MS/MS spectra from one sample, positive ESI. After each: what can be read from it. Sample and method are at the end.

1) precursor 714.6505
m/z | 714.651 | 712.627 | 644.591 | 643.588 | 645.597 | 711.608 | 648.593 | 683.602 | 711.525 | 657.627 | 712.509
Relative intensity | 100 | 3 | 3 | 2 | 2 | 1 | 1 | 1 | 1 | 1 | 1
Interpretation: Mass differences fit CH5N to 683.602. Tentative formulas, best first: C46H84NO4+ 0.12. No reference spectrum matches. RT 706 s.

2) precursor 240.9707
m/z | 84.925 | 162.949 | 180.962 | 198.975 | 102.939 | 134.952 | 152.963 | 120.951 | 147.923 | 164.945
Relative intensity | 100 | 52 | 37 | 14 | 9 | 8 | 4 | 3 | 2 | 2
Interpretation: Reads as inorganic or metal-containing ion. (p = 0.80). RT 742 s.

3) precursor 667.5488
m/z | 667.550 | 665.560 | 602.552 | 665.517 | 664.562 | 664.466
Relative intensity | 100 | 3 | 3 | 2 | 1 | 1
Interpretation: Reads as inorganic or metal-containing ion. This scan alone may not settle the call. (p = 0.67). RT 630 s.

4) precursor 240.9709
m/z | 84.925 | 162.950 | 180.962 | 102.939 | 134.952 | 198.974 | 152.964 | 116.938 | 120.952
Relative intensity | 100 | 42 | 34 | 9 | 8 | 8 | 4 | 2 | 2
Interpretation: Reads as inorganic or metal-containing ion. (p = 0.80). RT 743 s.

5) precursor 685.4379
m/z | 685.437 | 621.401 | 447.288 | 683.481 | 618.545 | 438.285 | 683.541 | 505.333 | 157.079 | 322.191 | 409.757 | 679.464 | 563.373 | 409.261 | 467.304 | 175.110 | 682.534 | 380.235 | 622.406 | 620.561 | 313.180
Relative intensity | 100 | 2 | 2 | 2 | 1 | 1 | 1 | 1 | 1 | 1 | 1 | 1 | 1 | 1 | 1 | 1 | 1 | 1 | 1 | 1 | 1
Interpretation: Ion formula C42H63NaO4P+; adduct and structure open. This ion alone may not settle the call. RT 610 s.

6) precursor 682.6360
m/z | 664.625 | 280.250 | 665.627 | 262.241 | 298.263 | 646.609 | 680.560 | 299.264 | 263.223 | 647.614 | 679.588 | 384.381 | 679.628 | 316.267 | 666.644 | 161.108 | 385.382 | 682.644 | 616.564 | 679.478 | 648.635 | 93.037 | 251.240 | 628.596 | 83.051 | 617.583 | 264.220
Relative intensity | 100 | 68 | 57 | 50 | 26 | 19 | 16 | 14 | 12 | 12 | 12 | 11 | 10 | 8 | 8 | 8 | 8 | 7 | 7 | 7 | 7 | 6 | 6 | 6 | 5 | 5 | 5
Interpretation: Mass differences fit 2 H2O to 646.609. Peaks explained: 664.625 C42H82NO4+, 646.609 C42H80NO3+, 384.381 C24H50NO2+, 263.223 C14H31O4+. Ion formula probably C42H84NO5+. (p = 0.57). RT 693 s.

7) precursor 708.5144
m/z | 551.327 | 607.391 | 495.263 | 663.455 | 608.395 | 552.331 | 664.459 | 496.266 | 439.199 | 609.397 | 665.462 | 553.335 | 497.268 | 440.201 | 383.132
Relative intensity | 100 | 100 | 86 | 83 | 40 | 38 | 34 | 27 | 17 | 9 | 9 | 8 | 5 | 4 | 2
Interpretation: Tentative formulas, best first: C37H76NO7P2+ 0.17. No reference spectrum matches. RT 605 s.

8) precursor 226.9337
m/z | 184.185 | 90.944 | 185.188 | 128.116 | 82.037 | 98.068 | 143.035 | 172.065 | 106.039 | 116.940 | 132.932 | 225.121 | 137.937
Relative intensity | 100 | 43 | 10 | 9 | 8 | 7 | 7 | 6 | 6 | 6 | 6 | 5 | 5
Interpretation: Reads as inorganic or metal-containing ion. This scan alone may not settle the call. (p = 0.75). RT 730 s.

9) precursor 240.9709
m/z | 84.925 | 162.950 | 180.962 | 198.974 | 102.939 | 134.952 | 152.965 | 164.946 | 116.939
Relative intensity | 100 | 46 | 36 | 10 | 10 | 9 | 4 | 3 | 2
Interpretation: Reads as inorganic or metal-containing ion. (p = 0.80). RT 741 s.

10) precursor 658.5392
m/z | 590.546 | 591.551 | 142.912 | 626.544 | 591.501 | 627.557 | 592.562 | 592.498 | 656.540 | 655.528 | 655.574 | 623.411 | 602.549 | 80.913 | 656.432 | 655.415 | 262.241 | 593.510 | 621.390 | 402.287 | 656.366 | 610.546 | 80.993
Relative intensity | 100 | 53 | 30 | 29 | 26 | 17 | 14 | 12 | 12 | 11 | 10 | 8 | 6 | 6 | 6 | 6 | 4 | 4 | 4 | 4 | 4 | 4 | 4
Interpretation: Reads as inorganic or metal-containing ion. (p = 0.80). RT 650 s.

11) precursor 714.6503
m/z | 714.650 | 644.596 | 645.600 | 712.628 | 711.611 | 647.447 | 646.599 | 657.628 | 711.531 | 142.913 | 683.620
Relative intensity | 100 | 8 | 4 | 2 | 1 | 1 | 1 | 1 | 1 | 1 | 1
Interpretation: Tentative formulas, best first: C46H84NO4+ 0.20. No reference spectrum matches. RT 709 s.

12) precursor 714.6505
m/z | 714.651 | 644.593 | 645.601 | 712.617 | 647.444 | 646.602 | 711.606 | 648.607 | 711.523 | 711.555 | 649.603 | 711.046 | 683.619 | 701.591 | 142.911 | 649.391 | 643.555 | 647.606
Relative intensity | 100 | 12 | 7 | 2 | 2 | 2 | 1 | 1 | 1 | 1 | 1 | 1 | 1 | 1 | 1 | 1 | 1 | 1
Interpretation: Tentative formulas, best first: C46H84NO4+ 0.13. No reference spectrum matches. RT 711 s.

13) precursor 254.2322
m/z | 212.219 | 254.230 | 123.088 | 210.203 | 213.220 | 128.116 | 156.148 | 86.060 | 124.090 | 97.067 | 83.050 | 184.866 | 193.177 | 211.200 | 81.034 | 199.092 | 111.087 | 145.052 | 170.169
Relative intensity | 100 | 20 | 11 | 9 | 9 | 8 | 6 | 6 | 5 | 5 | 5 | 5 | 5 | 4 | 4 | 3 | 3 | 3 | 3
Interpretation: Mass differences fit C2H2O to 212.219. No confident formula. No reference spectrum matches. RT 731 s.

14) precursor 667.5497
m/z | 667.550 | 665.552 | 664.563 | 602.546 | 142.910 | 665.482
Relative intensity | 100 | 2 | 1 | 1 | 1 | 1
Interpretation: Reads as inorganic or metal-containing ion. This scan alone may not settle the call. (p = 0.76). RT 631 s.

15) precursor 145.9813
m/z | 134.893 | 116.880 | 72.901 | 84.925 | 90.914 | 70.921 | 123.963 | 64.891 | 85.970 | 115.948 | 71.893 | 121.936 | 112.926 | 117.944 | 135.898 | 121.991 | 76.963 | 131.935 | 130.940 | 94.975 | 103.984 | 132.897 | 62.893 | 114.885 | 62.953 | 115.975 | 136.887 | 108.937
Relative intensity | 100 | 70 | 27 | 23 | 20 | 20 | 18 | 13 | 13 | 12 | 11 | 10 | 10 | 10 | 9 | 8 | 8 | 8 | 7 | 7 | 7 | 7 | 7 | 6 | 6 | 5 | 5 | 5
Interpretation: Reads as inorganic or metal-containing ion. (p = 0.80). RT 744 s.

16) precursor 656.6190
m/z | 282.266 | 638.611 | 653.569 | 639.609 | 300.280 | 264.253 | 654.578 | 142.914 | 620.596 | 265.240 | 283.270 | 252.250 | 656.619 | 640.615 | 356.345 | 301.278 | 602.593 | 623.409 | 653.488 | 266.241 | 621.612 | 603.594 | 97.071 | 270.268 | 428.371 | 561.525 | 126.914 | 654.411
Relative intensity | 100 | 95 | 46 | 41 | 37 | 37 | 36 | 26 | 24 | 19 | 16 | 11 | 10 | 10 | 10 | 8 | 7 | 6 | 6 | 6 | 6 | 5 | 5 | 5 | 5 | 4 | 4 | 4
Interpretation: Fragment formulas: 638.611 C40H80NO4+, 620.596 C40H78NO3+, 428.371 C25H50NO4+. Ion formula probably C40H82NO5+. Much of the strong signal is not assigned to this ion. RT 671 s.

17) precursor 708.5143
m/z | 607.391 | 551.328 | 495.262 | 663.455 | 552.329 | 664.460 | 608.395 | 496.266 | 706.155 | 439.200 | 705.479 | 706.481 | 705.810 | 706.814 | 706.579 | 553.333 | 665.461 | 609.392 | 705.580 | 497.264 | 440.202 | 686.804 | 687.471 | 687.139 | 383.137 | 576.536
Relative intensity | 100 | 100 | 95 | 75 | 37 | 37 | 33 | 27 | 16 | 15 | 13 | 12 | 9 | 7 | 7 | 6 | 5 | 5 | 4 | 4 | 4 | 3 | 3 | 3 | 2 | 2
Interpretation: Tentative formulas, best first: C37H76NO7P2+ 0.16; C42H72NNaO4P+ 0.10. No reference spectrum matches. RT 610 s.

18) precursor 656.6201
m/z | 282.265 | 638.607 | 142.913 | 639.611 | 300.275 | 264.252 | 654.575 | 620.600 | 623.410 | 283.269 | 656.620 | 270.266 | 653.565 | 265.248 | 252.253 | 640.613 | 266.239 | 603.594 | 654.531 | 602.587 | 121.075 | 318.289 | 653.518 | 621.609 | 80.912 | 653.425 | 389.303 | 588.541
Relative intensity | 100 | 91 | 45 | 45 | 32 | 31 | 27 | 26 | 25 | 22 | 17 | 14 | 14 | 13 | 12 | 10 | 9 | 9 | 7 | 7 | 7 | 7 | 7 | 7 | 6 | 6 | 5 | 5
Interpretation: Mass differences fit H2O to 638.607. Assigned ions: 638.607 C40H80NO4+, 620.600 C40H78NO3+, 602.587 C40H76NO2+. Ion formula probably C40H82NO5+. Much of the strong signal is not assigned to this ion. RT 674 s.

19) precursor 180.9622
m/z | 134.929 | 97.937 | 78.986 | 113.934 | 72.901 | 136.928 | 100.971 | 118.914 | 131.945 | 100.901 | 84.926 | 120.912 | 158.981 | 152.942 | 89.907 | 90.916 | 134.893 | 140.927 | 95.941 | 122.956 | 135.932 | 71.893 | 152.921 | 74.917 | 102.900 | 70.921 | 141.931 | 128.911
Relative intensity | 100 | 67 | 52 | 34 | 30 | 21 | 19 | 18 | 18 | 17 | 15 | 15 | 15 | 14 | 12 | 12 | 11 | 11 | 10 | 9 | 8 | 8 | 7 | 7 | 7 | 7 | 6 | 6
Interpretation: Reads as inorganic or metal-containing ion. (p = 0.80). RT 744 s.

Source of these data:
Species: Rivulariaceae (cyanobacteria)
Mass spectrometer: maXis
Method: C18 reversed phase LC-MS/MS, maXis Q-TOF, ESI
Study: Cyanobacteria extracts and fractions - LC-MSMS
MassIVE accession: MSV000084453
